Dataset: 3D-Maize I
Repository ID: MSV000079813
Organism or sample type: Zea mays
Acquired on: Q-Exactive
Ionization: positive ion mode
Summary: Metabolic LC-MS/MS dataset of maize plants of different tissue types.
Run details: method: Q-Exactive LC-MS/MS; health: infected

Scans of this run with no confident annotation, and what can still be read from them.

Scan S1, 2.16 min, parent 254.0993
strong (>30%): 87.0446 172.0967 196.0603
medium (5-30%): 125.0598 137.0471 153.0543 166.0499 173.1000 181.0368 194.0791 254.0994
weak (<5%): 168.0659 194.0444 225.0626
Fragments: 172.0967 C8H14NO3+, 166.0499 C8H8NO3+, 153.0543 C8H9O3+, 87.0446 C4H7O2+. Best ion formula, uncertain: C10H17NNaO5+.
Candidates for C10H17NO5 [M+Na]+, with the chance of each: 2-[acetyl(2-acetyloxyethyl)amino]ethyl acetate, CC(=O)OCCN(CCOC(C)=O)C(C)=O: 34% | something else: 66%

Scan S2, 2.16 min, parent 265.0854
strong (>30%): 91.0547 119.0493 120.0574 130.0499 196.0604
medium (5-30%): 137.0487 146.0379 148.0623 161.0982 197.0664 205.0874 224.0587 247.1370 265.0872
Ion formula C17H13O3+; adduct and structure open. This scan alone may not settle the call.

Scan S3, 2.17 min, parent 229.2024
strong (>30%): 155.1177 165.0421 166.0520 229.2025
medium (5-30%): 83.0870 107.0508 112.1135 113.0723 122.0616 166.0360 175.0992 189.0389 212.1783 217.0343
Ion formula C11H25N4O+; adduct and structure open. This scan alone may not settle the call.

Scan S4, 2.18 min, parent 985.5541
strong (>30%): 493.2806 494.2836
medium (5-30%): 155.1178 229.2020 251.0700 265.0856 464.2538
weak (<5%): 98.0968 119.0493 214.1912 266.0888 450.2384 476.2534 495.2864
Peaks explained: 229.2020 C11H25N4O+, 155.1178 C8H15N2O+, 98.0968 C6H12N+. Best ion formula, uncertain: C56H73N8O8+.

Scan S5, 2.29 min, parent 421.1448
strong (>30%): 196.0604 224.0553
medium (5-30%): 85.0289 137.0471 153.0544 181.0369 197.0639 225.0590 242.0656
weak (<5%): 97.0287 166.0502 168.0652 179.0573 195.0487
Main product ions: 224.0553 C10H10NO5+, 196.0604 C9H10NO4+. Likely COc1ccc2c(c1OC)OC(OC1OC(CO)C(O)C(O)C1O)C(=O)N2O or a close isomer (C16H21NO11, [M+NH4]+).
Candidates for C16H21NO11 [M+NH4]+, with the chance of each: COc1ccc2c(c1OC)OC(OC1OC(CO)C(O)C(O)C1O)C(=O)N2O: 72% | something else: 28%

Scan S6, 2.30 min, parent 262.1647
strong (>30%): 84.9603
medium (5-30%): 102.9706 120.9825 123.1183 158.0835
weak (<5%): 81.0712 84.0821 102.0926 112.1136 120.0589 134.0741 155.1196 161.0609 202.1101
Best ion formula, uncertain: C12H24NO5+. This spectrum alone may not be enough to confirm it. Some main peaks are unassigned, so the spectrum may be mixed.

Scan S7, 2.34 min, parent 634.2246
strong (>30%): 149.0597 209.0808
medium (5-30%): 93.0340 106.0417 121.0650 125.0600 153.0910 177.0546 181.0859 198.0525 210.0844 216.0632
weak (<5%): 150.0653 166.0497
Fragments with one fitting formula: 93.0340 C6H5O+. Tentative formulas, best first: C29H36N3O13+ (score 0.14, explains 92%).

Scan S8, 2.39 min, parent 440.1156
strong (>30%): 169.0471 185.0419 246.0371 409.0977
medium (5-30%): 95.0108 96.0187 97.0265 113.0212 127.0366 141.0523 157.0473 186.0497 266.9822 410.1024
Peaks explained: 246.0371 C10H9NNaO5+, 185.0419 C6H10NaO5+, 169.0471 C6H10NaO4+, 141.0523 C5H10NaO3+. C17H23NNaO11+; most likely C17H23NO11 as [M+Na]+. No structure assigned.
Candidates for C17H23NO11 [M+Na]+, with the chance of each: HDM2BOA-glucoside, COc1ccc2c(c1OC)OC(OC1OC(CO)C(O)C(O)C1O)C(=O)N2OC: 44% | something else: 56%

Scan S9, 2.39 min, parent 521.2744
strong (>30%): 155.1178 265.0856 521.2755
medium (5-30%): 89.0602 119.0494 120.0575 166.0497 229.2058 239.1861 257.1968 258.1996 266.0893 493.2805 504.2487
Assigned ions: 257.1968 C12H25N4O2+, 155.1178 C8H15N2O+. Best ion formula, uncertain: C29H37N4O5+.

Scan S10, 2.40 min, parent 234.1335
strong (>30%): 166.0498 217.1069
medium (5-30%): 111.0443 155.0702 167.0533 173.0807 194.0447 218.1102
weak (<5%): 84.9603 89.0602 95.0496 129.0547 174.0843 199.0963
Mass differences fit NH3 to 217.1069. Main product ions: 217.1069 C10H17O5+, 199.0963 C10H15O4+, 173.0807 C8H13O4+, 155.0702 C8H11O3+, 129.0547 C6H9O3+, 111.0443 C6H7O2+. Ion formula C10H20NO5+; adduct and structure open. Some main peaks are unassigned, so the spectrum may be mixed.

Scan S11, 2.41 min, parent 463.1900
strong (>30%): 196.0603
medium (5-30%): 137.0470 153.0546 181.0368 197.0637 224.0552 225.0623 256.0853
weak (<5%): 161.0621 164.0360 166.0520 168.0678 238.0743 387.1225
Fragments: 225.0623 C7H13O8+, 224.0552 C10H10NO5+, 196.0603 C9H10NO4+, 153.0546 C8H9O3+. C19H31N2O11+; most likely C19H27NO11 as [M+NH4]+. No structure assigned.

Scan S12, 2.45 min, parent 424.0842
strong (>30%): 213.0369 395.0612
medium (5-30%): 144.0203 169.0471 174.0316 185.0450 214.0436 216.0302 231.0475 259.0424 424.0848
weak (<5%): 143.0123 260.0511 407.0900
C16H19NNaO11+; most likely C16H19NO11 as [M+Na]+. No structure assigned. Another ion of the same compound would help confirm this.

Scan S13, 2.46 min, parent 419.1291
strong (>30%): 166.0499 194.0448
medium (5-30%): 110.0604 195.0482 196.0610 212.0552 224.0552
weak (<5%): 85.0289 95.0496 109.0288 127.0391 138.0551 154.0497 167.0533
Best ion formula, uncertain: C16H23N2O11+.

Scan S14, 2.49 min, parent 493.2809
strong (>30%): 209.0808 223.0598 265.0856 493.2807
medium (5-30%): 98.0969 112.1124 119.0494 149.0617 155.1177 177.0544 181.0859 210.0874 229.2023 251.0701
Peaks explained: 251.0701 C16H11O3+, 209.0808 C11H13O4+, 177.0544 C10H9O3+, 155.1177 C8H15N2O+. Tentatively O=C1C2c3cc(ccc3OC2c2ccc(O)cc2)C2CC(O)=NCCCN1CCCCNCCCN2 or a related isomer (C28H36N4O4, [M+H]+).
Candidates for C28H36N4O4 [M+H]+, with the chance of each: O=C1C2c3cc(ccc3OC2c2ccc(O)cc2)C2CC(O)=NCCCN1CCCCNCCCN2: 38% | O=C1CC2NCCCNCCCCN(CCCN1)C(=O)C=Cc1ccc(O)c(c1)Oc1ccc2cc1: 12% | O=C1CC2NCCCNCCCCN(CCCN1)C(=O)C1c3c(cccc32)OC1c1ccc(O)cc1: 6% | something else: 44%

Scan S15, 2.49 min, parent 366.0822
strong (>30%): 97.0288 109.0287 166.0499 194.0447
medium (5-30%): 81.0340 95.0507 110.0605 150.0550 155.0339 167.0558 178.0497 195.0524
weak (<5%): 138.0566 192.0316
Fragments with one fitting formula: 110.0605 C6H8NO+, 97.0288 C5H5O2+, 81.0340 C5H5O+.

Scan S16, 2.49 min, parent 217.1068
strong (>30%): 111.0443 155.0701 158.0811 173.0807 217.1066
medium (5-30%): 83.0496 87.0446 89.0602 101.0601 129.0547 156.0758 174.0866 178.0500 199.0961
Peaks explained: 173.0807 C8H13O4+, 155.0701 C8H11O3+. Tentatively Lactone G (AA-DEG), O=C1CCCCC(=O)OCCOCCO1 or a related isomer (C10H16O5, [M+H]+).
Candidates for C10H16O5 [M+H]+, with the chance of each: Lactone G (AA-DEG), O=C1CCCCC(=O)OCCOCCO1: 30% | something else: 70%

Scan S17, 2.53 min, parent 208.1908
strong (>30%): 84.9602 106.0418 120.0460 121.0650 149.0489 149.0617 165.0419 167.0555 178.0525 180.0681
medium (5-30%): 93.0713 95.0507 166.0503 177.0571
Best ion formula, uncertain: C10H26NO3+. This spectrum alone may not be enough to confirm it. Some main peaks are unassigned, so the spectrum may be mixed.

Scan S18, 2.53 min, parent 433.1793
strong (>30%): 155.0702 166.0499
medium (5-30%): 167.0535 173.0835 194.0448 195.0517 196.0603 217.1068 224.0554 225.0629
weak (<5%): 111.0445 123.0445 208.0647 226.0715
C18H29N2O10+; most likely C18H25NO10 as [M+NH4]+. No structure assigned.

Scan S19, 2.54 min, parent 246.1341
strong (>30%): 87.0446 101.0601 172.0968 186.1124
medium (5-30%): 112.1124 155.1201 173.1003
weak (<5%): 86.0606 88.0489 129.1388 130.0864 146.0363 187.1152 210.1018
Mass differences fit C2H4O2 to 186.1124. Main product ions: 186.1124 C9H16NO3+, 172.0968 C8H14NO3+, 130.0864 C6H12NO2+, 112.1124 C7H14N+, 101.0601 C5H9O2+, 87.0446 C4H7O2+. C11H20NO5+; most likely C11H19NO5 as [M+H]+. No structure assigned.
Candidates for C11H19NO5 [M+H]+, with the chance of each: CCC(=O)OCCN(CCOC(C)=O)C(C)=O (in silico): 14% | CCC(=O)N(CCOC(C)=O)CCOC(C)=O (in silico): 5% | something else: 81%

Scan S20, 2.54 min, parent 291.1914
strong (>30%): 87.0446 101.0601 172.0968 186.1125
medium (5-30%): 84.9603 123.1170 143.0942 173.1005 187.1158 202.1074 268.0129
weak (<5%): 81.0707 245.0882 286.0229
Tentative formulas, best first: C13H27N2O5+ (score 0.57, explains 60%). Top candidate: [M+H]+ of C13H26N2O5. Assuming C13H27N2O5+: fragment formulas: 186.1125 C9H16NO3+, 172.0968 C8H14NO3+.

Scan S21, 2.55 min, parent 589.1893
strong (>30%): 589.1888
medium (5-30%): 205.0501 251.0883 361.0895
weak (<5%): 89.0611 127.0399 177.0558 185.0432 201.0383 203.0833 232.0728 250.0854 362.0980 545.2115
Fragments: 361.0895 C16H18NaO8+, 205.0501 C11H9O4+, 177.0558 C10H9O3+, 127.0399 C6H7O3+. C27H34NaO13+; most likely C27H34O13 as [M+Na]+. No structure assigned.

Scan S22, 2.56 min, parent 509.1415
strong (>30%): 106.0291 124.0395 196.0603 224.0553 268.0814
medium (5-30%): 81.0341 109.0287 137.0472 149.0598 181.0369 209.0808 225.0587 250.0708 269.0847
Fragments with one fitting formula: 81.0341 C5H5O+. Tentative formulas, best first: C22H25N2O12+ (score 0.31, explains 97%).

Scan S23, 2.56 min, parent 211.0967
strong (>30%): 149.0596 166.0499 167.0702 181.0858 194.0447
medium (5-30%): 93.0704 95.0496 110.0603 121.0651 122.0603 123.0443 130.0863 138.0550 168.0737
Mass differences fit CH2O to 181.0858. Assigned ions: 181.0858 C10H13O3+, 167.0702 C9H11O3+, 149.0596 C9H9O2+, 123.0443 C7H7O2+, 121.0651 C8H9O+, 95.0496 C6H7O+. Ion formula C11H15O4+; adduct and structure open. Some main peaks are unassigned, so the spectrum may be mixed.

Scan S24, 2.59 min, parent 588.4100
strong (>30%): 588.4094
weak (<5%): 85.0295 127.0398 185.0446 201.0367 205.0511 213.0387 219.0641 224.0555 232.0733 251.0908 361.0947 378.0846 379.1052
C30H55N5NaO5+; most likely C30H55N5O5 as [M+Na]+. No structure assigned. Another ion of the same compound would help confirm this.

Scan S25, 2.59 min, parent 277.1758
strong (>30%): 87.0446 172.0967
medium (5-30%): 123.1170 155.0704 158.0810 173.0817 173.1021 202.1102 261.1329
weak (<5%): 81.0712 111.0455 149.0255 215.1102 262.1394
Best ion formula, uncertain: C12H25N2O5+.

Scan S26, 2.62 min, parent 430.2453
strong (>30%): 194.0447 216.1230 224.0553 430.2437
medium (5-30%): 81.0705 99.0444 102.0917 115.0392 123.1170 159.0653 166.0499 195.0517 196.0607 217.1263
Best ion formula, uncertain: C21H36NO8+. Another ion of the same compound would help confirm this.

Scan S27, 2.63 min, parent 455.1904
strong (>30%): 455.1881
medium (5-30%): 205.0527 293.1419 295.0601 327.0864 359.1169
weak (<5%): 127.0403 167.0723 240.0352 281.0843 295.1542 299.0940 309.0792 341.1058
Best ion formula, uncertain: C20H32NaO10+. Another ion of the same compound would help confirm this.

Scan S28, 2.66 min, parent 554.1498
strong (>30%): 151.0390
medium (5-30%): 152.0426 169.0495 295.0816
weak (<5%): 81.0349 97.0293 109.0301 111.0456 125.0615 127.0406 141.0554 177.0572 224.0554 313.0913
Fragment formulas: 295.0816 C14H15O7+, 169.0495 C8H9O4+, 151.0390 C8H7O3+. Best ion formula, uncertain: C24H28NO14+.

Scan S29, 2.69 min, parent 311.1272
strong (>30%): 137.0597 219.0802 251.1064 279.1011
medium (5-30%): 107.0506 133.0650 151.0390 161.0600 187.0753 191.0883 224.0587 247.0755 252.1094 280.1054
Mass differences fit CH4O to 279.1011, C2H4O2 to 251.1064. Best ion formula, uncertain: C19H19O4+. This scan alone may not settle the call.
